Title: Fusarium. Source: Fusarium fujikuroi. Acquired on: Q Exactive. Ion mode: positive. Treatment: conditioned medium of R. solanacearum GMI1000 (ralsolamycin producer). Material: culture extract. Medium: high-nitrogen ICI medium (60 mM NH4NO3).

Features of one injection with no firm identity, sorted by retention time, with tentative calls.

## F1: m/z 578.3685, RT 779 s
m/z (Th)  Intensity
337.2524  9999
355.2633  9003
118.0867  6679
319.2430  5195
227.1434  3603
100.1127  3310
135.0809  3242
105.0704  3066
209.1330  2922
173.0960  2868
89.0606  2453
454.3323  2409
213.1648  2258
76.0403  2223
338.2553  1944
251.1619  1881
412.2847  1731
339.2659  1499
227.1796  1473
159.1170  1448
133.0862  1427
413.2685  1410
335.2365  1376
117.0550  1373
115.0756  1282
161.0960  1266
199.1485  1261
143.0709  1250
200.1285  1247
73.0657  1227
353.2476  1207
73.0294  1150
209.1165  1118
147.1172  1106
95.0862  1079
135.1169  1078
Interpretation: Likely formula C32H51NO8 ([M+H]+, ion C32H52NO8+). Likely class: Steroids and steroid derivatives.
Peaks:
- m/z 73.0294 C3H5O2+
- m/z 73.0657 C4H9O+
- m/z 76.0403 C2H6NO2+
- m/z 95.0862 C7H11+
- m/z 100.1127 C6H14N+
- m/z 105.0704 C8H9+
- m/z 115.0756 C6H11O2+
- m/z 117.0550 C5H9O3+
- m/z 118.0867 C5H12NO2+
- m/z 135.0809 C9H11O+
- m/z 135.1169 C10H15+
- m/z 147.1172 C11H15+
- m/z 159.1170 C12H15+
- m/z 161.0960 C11H13O+
- m/z 173.0960 C12H13O+
- m/z 199.1485 C15H19+
- m/z 200.1285 C10H18NO3+
- m/z 209.1330 C16H17+
- m/z 213.1648 C16H21+
- m/z 227.1434 C16H19O+
- m/z 227.1796 C17H23+
- m/z 337.2524 C24H33O+
- m/z 353.2476 C24H33O2+
- m/z 355.2633 C24H35O2+
- m/z 412.2847 C26H38NO3+
- m/z 413.2685 C26H37O4+
- m/z 454.3323 C29H44NO3+

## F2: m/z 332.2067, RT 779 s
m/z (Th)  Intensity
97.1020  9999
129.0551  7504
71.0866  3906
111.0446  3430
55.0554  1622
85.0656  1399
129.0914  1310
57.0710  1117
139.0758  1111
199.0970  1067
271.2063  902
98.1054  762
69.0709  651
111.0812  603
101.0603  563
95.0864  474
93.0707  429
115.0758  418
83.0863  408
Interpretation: Likely formula C16H26O6 ([M+NH4]+, ion C16H30NO6+).
Peaks:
- m/z 55.0554 C4H7+
- m/z 57.0710 C4H9+
- m/z 69.0709 C5H9+
- m/z 71.0866 C5H11+
- m/z 83.0863 C6H11+
- m/z 85.0656 C5H9O+
- m/z 93.0707 C7H9+
- m/z 95.0864 C7H11+
- m/z 97.1020 C7H13+
- m/z 101.0603 C5H9O2+
- m/z 111.0446 C6H7O2+
- m/z 111.0812 C7H11O+
- m/z 115.0758 C6H11O2+
- m/z 129.0551 C6H9O3+
- m/z 129.0914 C7H13O2+
- m/z 139.0758 C8H11O2+
- m/z 199.0970 C10H15O4+

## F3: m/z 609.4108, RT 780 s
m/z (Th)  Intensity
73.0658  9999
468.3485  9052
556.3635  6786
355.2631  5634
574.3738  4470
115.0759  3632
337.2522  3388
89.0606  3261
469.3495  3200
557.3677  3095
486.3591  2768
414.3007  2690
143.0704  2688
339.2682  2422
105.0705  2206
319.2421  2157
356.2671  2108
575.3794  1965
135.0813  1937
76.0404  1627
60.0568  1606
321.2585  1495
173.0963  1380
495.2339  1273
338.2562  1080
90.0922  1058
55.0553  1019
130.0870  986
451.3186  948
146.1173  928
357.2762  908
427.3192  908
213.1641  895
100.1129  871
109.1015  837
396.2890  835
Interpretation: Likely formula C33H53NO8 ([M+NH4]+, ion C33H57N2O8+).
Candidates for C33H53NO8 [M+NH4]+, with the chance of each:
- CC(CCC(=O)NCC(=O)O)C1CCC2C3CCC4CC(OC(=O)CCCCCC(=O)O)CCC4(C)C3CC(O)C12C (in silico) (0.05)
- CC(CCC(=O)NCC(=O)O)C1CCC2C3C(O)CC4CC(OC(=O)CCCCCC(=O)O)CCC4(C)C3CCC12C (in silico) (0.05)
- not listed (0.90)
Peaks:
- m/z 55.0553 C4H7+
- m/z 73.0658 C4H9O+
- m/z 76.0404 C2H6NO2+
- m/z 90.0922 C4H12NO+
- m/z 100.1129 C6H14N+
- m/z 105.0705 C8H9+
- m/z 109.1015 C8H13+
- m/z 115.0759 C6H11O2+
- m/z 130.0870 C6H12NO2+
- m/z 135.0813 C9H11O+
- m/z 146.1173 C7H16NO2+
- m/z 173.0963 C12H13O+
- m/z 213.1641 C16H21+
- m/z 319.2421 C24H31+
- m/z 321.2585 C24H33+
- m/z 339.2682 C24H35O+
- m/z 355.2631 C24H35O2+
- m/z 357.2762 C19H37N2O4+
- m/z 414.3007 C26H40NO3+
- m/z 427.3192 C23H43N2O5+
- m/z 451.3186 C25H43N2O5+
- m/z 468.3485 C30H46NO3+
- m/z 486.3591 C30H48NO4+
- m/z 556.3635 C33H50NO6+ (loss of 2 H2O + NH3)
- m/z 574.3738 C33H52NO7+ (loss of H2O + NH3)

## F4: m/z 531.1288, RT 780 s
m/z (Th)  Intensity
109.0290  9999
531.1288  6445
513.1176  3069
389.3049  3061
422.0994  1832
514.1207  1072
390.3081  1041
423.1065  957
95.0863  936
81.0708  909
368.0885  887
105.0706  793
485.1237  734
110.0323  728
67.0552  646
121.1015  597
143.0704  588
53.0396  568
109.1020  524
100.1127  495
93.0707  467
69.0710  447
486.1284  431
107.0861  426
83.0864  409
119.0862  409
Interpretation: Small ions: 121.1015 C9H13+, 109.1020 C8H13+, 109.0290 C6H5O2+, 105.0706 C8H9+, 95.0863 C7H11+, 81.0708 C6H9+.

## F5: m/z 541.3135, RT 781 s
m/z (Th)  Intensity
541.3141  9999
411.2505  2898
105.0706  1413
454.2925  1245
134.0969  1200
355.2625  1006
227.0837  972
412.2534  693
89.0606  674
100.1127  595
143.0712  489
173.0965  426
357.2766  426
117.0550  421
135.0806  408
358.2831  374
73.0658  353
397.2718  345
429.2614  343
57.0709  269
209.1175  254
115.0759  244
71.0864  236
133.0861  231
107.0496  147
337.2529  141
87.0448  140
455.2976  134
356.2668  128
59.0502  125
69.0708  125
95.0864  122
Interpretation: Likely formula C30H46O7 ([M+Na]+, ion C30H46NaO7+). This scan alone may not settle the call.
Candidates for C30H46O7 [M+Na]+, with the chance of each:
- Cucurbitacin F, CC(C)(O)C=CC(=O)C(C)(O)C1C(O)CC2(C)C3CC=C4C(CC(O)C(O)C4(C)C)C3(C)C(=O)CC12C (0.11)
- not listed (0.89)
Peaks:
- m/z 57.0709 C4H9+
- m/z 59.0502 C3H7O+
- m/z 69.0708 C5H9+
- m/z 71.0864 C5H11+
- m/z 73.0658 C4H9O+
- m/z 87.0448 C4H7O2+
- m/z 95.0864 C7H11+
- m/z 105.0706 C8H9+
- m/z 107.0496 C7H7O+
- m/z 115.0759 C6H11O2+
- m/z 117.0550 C5H9O3+
- m/z 135.0806 C9H11O+
- m/z 173.0965 C12H13O+
- m/z 209.1175 C12H17O3+
- m/z 337.2529 C24H33O+
- m/z 355.2625 C22H36NaO2+
- m/z 357.2766 C22H38NaO2+
- m/z 397.2718 C24H38NaO3+
- m/z 411.2505 C24H36NaO4+
- m/z 429.2614 C24H38NaO5+
- m/z 541.3141 C30H46NaO7+ (precursor)

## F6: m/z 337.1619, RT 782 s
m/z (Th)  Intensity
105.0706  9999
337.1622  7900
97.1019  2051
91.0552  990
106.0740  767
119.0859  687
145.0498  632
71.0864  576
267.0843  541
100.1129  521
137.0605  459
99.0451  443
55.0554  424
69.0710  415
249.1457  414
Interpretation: Likely formula C16H26O6 ([M+Na]+, ion C16H26NaO6+). Another ion of the same compound would help confirm this.
Peaks:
- m/z 55.0554 C4H7+
- m/z 69.0710 C5H9+
- m/z 71.0864 C5H11+
- m/z 91.0552 C7H7+
- m/z 97.1019 C7H13+
- m/z 99.0451 C5H7O2+
- m/z 105.0706 C8H9+
- m/z 119.0859 C9H11+
- m/z 137.0605 C8H9O2+
- m/z 145.0498 C6H9O4+
- m/z 267.0843 C11H16NaO6+ (loss of C5H10)
- m/z 337.1622 C16H26NaO6+ (precursor)

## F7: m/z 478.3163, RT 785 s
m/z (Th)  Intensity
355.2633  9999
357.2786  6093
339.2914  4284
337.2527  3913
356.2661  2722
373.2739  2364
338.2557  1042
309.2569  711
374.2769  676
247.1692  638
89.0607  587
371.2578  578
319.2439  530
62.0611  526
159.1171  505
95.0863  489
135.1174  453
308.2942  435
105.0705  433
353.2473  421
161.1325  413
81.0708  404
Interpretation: Tentative composition C27H44NO6+.
Peaks:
- m/z 81.0708 C6H9+
- m/z 95.0863 C7H11+
- m/z 105.0705 C8H9+
- m/z 135.1174 C10H15+
- m/z 159.1171 C12H15+
- m/z 161.1325 C12H17+
- m/z 247.1692 C16H23O2+
- m/z 319.2439 C24H31+
- m/z 337.2527 C24H33O+
- m/z 339.2914 C21H39O3+
- m/z 353.2473 C24H33O2+
- m/z 355.2633 C24H35O2+
- m/z 357.2786 C24H37O2+
- m/z 371.2578 C24H35O3+
- m/z 373.2739 C24H37O3+

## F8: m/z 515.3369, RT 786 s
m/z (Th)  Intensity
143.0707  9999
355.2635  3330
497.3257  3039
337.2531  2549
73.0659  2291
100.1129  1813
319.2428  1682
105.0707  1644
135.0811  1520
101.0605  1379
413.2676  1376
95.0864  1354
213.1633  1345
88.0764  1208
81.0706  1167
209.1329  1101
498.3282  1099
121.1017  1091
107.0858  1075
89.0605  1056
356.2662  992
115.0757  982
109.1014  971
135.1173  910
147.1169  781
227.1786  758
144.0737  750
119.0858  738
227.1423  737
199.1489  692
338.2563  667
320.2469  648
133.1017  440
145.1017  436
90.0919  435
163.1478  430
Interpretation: Likely formula C31H50O8 ([M+H-2H2O]+, ion C31H47O6+). This scan alone may not settle the call.
Peaks:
- m/z 73.0659 C4H9O+
- m/z 81.0706 C6H9+
- m/z 95.0864 C7H11+
- m/z 101.0605 C5H9O2+
- m/z 105.0707 C8H9+
- m/z 107.0858 C8H11+
- m/z 109.1014 C8H13+
- m/z 115.0757 C6H11O2+
- m/z 119.0858 C9H11+
- m/z 121.1017 C9H13+
- m/z 133.1017 C10H13+
- m/z 135.0811 C9H11O+
- m/z 135.1173 C10H15+
- m/z 145.1017 C11H13+
- m/z 147.1169 C11H15+
- m/z 163.1478 C12H19+
- m/z 199.1489 C15H19+
- m/z 209.1329 C16H17+
- m/z 319.2428 C24H31+
- m/z 337.2531 C24H33O+
- m/z 355.2635 C24H35O2+
- m/z 497.3257 C31H45O5+ (loss of H2O)

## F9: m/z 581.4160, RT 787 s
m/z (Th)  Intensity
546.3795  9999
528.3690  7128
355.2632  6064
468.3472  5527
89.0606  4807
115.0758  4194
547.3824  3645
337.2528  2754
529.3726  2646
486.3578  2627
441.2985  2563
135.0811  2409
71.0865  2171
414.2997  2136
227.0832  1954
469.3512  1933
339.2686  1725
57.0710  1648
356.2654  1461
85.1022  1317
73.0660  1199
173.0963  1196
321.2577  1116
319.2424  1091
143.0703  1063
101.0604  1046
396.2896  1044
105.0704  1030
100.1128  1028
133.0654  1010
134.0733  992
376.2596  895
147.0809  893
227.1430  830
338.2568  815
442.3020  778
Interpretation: Likely formula C32H53NO7 ([M+NH4]+, ion C32H57N2O7+).
Peaks:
- m/z 57.0710 C4H9+
- m/z 71.0865 C5H11+
- m/z 73.0660 C4H9O+
- m/z 85.1022 C6H13+
- m/z 100.1128 C6H14N+
- m/z 101.0604 C5H9O2+
- m/z 105.0704 C8H9+
- m/z 115.0758 C6H11O2+
- m/z 133.0654 C9H9O+
- m/z 135.0811 C9H11O+
- m/z 147.0809 C10H11O+
- m/z 173.0963 C12H13O+
- m/z 227.0832 C13H11N2O2+
- m/z 227.1430 C16H19O+
- m/z 319.2424 C24H31+
- m/z 396.2896 C23H40O5+•
- m/z 441.2985 C23H41N2O6+
- m/z 468.3472 C30H46NO3+
- m/z 486.3578 C30H48NO4+ (loss of C2H9NO3)
- m/z 528.3690 C32H50NO5+ (loss of 2 H2O + NH3)
- m/z 546.3795 C32H52NO6+ (loss of H2O + NH3)

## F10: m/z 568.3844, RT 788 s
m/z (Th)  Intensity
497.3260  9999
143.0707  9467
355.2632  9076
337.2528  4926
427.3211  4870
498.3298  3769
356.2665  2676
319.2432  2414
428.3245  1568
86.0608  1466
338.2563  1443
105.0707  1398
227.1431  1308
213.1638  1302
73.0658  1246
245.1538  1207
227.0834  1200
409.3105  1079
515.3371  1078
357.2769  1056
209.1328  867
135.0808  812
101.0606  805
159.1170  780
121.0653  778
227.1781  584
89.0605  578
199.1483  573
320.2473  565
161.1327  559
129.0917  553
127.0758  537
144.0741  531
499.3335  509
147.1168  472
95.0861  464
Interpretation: Likely formula C31H50O8 ([M+NH4]+, ion C31H54NO8+). Likely class: Steroids and steroid derivatives.
Candidates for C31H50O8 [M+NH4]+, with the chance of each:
- CC(CCC(=O)O)C1CCC2C3C(O)CC4CC(OC(=O)CCCCCC(=O)O)CCC4(C)C3CC(O)C12C (in silico) (0.10)
- CC(=O)OCCCC(C=O)OC(=O)CCC(C)C1CCC2C3C(O)CC4CC(O)CCC4(C)C3CC(O)C12C (0.05)
- CC(=O)OC1OCCCC1OC(=O)CCC(C)C1CCC2C3C(O)CC4CC(O)CCC4(C)C3CC(O)C12C (0.04)
- not listed (0.81)
Peaks:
- m/z 73.0658 C4H9O+
- m/z 95.0861 C7H11+
- m/z 101.0606 C5H9O2+
- m/z 105.0707 C8H9+
- m/z 121.0653 C8H9O+
- m/z 127.0758 C7H11O2+
- m/z 129.0917 C7H13O2+
- m/z 135.0808 C9H11O+
- m/z 147.1168 C11H15+
- m/z 159.1170 C12H15+
- m/z 161.1327 C12H17+
- m/z 199.1483 C15H19+
- m/z 209.1328 C16H17+
- m/z 213.1638 C16H21+
- m/z 227.1431 C16H19O+
- m/z 245.1538 C16H21O2+
- m/z 409.3105 C28H41O2+
- m/z 427.3211 C28H43O3+
- m/z 497.3260 C31H45O5+ (loss of H9NO3)
- m/z 515.3371 C31H47O6+ (loss of 2 H2O + NH3)

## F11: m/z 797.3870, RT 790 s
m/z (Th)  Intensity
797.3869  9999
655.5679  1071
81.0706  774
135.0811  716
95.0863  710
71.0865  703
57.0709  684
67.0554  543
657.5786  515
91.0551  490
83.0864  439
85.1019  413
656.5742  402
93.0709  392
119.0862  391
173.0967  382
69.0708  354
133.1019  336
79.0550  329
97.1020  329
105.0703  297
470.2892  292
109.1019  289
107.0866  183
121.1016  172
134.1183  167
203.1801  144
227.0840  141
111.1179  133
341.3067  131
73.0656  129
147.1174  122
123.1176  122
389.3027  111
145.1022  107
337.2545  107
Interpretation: Small ions: 147.1174 C11H15+, 145.1022 C11H13+, 135.0811 C9H11O+, 134.1183 C6H16NO2+, 133.1019 C10H13+, 123.1176 C9H15+, 121.1016 C9H13+, 119.0862 C9H11+, 111.1179 C8H15+, 109.1019 C8H13+, 105.0703 C8H9+, 97.1020 C7H13+, 95.0863 C7H11+, 93.0709 C7H9+, 91.0551 C7H7+, 85.1019 C6H13+, 83.0864 C6H11+, 81.0706 C6H9+, 79.0550 C6H7+, 73.0656 C4H9O+, 71.0865 C5H11+. Often a marker: 91.0551 (benzyl or tropylium); isomers are possible.

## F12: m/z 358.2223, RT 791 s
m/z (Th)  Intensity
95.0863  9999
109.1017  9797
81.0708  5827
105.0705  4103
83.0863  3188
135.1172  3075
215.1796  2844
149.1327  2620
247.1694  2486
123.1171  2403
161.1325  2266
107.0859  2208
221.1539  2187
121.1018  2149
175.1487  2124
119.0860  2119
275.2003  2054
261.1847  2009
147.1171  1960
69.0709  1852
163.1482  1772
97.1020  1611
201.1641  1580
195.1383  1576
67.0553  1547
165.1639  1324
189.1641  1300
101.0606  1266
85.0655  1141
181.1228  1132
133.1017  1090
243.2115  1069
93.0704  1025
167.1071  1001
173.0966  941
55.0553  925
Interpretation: Likely formula C18H28O6 ([M+NH4]+, ion C18H32NO6+).
Peaks:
- m/z 55.0553 C4H7+
- m/z 67.0553 C5H7+
- m/z 69.0709 C5H9+
- m/z 81.0708 C6H9+
- m/z 83.0863 C6H11+
- m/z 85.0655 C5H9O+
- m/z 93.0704 C7H9+
- m/z 95.0863 C7H11+
- m/z 97.1020 C7H13+
- m/z 101.0606 C5H9O2+
- m/z 105.0705 C8H9+
- m/z 107.0859 C8H11+
- m/z 109.1017 C8H13+
- m/z 119.0860 C9H11+
- m/z 121.1018 C9H13+
- m/z 123.1171 C9H15+
- m/z 133.1017 C10H13+
- m/z 135.1172 C10H15+
- m/z 147.1171 C11H15+
- m/z 149.1327 C11H17+
- m/z 161.1325 C12H17+
- m/z 163.1482 C12H19+
- m/z 165.1639 C12H21+
- m/z 167.1071 C10H15O2+
- m/z 173.0966 C12H13O+
- m/z 175.1487 C13H19+
- m/z 181.1228 C11H17O2+
- m/z 189.1641 C14H21+
- m/z 195.1383 C12H19O2+
- m/z 201.1641 C15H21+
- m/z 215.1796 C16H23+
- m/z 221.1539 C14H21O2+
- m/z 247.1694 C16H23O2+
- m/z 261.1847 C17H25O2+ (loss of CH7NO4)

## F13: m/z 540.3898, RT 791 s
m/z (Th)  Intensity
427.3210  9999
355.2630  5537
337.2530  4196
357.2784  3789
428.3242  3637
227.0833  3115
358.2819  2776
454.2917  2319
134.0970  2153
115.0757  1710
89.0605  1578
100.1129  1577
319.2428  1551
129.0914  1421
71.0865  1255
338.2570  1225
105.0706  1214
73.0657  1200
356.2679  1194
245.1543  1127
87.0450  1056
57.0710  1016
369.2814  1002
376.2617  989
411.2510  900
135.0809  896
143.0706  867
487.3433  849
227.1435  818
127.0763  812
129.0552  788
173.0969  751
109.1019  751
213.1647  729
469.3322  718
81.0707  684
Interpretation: Tentative composition C30H54NO7+.

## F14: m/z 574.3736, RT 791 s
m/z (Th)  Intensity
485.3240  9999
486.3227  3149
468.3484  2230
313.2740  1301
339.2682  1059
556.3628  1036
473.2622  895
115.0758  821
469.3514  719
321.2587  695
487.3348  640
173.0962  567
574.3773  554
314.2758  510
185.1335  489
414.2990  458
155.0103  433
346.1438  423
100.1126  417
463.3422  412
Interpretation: Tentative composition C33H52NO7+. This scan alone may not settle the call.

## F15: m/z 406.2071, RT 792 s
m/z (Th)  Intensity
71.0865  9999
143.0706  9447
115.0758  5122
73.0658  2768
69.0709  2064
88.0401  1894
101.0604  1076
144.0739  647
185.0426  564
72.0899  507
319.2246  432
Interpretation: Small ions: 115.0758 C6H11O2+, 101.0604 C5H9O2+, 88.0401 C3H6NO2+.

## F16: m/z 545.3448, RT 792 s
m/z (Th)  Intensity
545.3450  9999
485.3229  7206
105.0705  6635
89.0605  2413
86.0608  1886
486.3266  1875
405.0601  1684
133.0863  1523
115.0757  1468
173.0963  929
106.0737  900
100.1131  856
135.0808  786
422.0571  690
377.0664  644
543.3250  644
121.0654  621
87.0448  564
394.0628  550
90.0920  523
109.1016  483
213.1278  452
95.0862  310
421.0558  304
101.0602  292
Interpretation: Likely formula C30H50O7 ([M+Na]+, ion C30H50NaO7+).
